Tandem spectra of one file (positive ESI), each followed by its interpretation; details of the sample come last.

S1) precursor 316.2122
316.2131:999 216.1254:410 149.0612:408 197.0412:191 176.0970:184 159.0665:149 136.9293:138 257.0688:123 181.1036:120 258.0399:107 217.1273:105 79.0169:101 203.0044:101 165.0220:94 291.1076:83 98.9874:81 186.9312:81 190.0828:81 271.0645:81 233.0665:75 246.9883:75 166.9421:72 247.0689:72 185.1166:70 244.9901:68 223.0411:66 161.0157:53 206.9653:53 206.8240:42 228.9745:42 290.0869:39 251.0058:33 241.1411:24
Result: Tentative composition C16H30NO5+. This spectrum alone may not be enough to confirm it. Much of the strong signal is not assigned to this ion. tR 3.4 min.

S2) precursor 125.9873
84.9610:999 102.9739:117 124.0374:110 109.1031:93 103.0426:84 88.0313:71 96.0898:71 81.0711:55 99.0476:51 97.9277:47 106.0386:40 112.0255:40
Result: Likely inorganic or metal-containing ion. This scan alone may not settle the call. tR 3.4 min.

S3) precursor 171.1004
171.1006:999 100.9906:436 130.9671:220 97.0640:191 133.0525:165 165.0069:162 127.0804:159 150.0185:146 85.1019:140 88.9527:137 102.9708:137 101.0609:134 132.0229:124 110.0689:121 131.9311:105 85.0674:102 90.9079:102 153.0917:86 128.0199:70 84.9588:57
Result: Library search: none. Formula: undetermined. tR 3.4 min.

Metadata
Mass spectrometer: maXis 4G
Run type: blank
Dataset: Nobel twin study blood plasma
